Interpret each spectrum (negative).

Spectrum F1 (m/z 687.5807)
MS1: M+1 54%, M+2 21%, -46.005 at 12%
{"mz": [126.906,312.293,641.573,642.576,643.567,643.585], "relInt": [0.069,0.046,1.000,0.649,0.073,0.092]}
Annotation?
Reads as inorganic or metal-containing ion. (p = 0.80). Retention time: 10.1 min.

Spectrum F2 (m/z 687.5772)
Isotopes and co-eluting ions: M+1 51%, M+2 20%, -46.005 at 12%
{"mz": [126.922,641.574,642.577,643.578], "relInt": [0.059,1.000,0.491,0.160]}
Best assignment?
Reads as inorganic or metal-containing ion. (p = 0.80). Retention time: 10.0 min.

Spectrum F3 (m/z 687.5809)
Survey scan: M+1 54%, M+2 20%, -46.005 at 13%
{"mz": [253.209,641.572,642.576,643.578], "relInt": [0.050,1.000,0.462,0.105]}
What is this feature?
Reads as inorganic or metal-containing ion. (p = 0.80). Retention time: 10.1 min.

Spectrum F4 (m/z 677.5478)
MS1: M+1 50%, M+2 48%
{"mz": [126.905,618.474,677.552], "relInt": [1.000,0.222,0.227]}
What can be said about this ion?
Reads as inorganic or metal-containing ion. A better scan would help confirm this. (p = 0.78). Retention time: 10.2 min.

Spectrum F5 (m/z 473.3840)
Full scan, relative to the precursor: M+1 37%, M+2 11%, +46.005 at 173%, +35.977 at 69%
{"mz": [219.088,387.282,457.353,473.384], "relInt": [0.523,0.094,0.158,1.000], "ann": ["C9H15O6-","","C26H49O6- (loss of CH4)","C27H53O6- precursor"]}
What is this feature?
Ion formula probably C27H53O6-. Another ion of the same compound would help confirm this. (p = 0.52). Retention time: 10.0 min.

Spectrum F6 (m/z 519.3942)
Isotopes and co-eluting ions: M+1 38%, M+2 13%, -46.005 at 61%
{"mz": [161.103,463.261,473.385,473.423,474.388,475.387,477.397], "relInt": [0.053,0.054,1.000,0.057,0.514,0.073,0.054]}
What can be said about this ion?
Ion formula probably C34H51N2O2-. A better scan would help confirm this. Retention time: 10.1 min.

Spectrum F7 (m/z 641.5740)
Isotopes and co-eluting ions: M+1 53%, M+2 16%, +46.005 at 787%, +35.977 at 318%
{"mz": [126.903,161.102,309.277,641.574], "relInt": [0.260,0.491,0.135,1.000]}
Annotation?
Composition C39H77O6-; not identified further. A better scan would help confirm this. Retention time: 10.1 min.

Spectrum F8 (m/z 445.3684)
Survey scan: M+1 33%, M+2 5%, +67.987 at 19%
{"mz": [112.987,162.068,163.070,163.077,176.083,177.092,178.095,283.266,365.164,366.173,367.162,445.366], "relInt": [0.115,0.469,0.075,0.075,0.123,1.000,0.104,0.255,0.062,0.067,0.073,0.244], "ann": ["","C10H10O2-•","","C10H11O2-","","C11H13O2-","","","","","","C29H49O3- precursor"]}
What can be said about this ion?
Ion C29H49O3-, likely [M-H]- of C29H50O3; structure open. A better scan would help confirm this. (p = 0.77). Retention time: 10.0 min.
Possible structures for C29H50O3 [M-H]- (probability): Tocopherylquinone, CC1=C(C)C(=O)C(CCC(C)(O)CCCC(C)CCCC(C)CCCC(C)C)=C(C)C1=O (39%); CC1=C(C)C2(O)OC(C)(CCCC(C)CCCC(C)CCCC(C)C)CCC2=C(C)C1=O (4%); CCCCCCCCCCCCCCCCC(C)(O)CCC1=C(C)C(=O)C(C)=C(C)C1=O (4%); something else (53%)

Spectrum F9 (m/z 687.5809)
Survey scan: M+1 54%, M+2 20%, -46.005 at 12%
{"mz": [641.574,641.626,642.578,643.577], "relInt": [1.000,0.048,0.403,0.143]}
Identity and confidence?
Reads as inorganic or metal-containing ion. (p = 0.80). Retention time: 10.1 min.

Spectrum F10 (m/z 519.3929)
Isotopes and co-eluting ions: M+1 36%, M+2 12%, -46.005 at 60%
{"mz": [143.031,472.970,473.384,474.388,475.386], "relInt": [0.044,0.048,1.000,0.330,0.068], "ann": ["","","C27H53O6- (loss of CH2O2)","",""]}
What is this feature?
Composition C28H55O8-; not identified further. A better scan would help confirm this. (p = 0.95). Retention time: 10.1 min.

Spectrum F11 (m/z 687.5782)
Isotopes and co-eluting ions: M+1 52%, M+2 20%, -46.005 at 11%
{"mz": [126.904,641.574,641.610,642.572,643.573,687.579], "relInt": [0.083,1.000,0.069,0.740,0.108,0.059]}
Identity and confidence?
Reads as inorganic or metal-containing ion. (p = 0.80). Retention time: 10.0 min.

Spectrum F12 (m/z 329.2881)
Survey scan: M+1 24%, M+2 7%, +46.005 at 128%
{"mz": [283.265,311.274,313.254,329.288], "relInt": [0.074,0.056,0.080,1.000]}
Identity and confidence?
Ion formula probably C20H41OS-. A better scan would help confirm this. Retention time: 10.2 min.

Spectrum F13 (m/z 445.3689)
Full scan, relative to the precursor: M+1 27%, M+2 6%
{"mz": [112.988,162.070,177.092,366.167,445.372], "relInt": [0.108,0.360,1.000,0.100,0.276], "ann": ["","C10H10O2-•","C11H13O2-","","C29H49O3- precursor"]}
Best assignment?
Ion C29H49O3-, likely [M-H]- of C29H50O3; structure open. A better scan would help confirm this. (p = 0.77). Retention time: 10.1 min.
Possible structures for C29H50O3 [M-H]- (probability): Tocopherylquinone, CC1=C(C)C(=O)C(CCC(C)(O)CCCC(C)CCCC(C)CCCC(C)C)=C(C)C1=O (39%); CC1=C(C)C2(O)OC(C)(CCCC(C)CCCC(C)CCCC(C)C)CCC2=C(C)C1=O (4%); CCCCCCCCCCCCCCCCC(C)(O)CCC1=C(C)C(=O)C(C)=C(C)C1=O (4%); something else (53%)

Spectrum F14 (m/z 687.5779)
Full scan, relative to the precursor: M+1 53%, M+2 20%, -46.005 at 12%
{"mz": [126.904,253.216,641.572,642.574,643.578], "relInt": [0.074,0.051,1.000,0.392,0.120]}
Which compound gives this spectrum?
Reads as inorganic or metal-containing ion. (p = 0.80). Retention time: 10.2 min.

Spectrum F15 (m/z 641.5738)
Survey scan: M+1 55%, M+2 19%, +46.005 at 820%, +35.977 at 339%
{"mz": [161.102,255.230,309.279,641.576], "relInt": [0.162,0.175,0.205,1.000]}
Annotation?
Ion formula probably C39H77O6-. A better scan would help confirm this. Retention time: 10.2 min.

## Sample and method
Organism: Asparagopsis taxiformis
Mass spectrometer: Bruker timsTOF
Sampling year: 2021
Time: Fall
Material: gametophyte thalli
Sample: month: 10; site: Shikmona; fractiontype: B'
Project: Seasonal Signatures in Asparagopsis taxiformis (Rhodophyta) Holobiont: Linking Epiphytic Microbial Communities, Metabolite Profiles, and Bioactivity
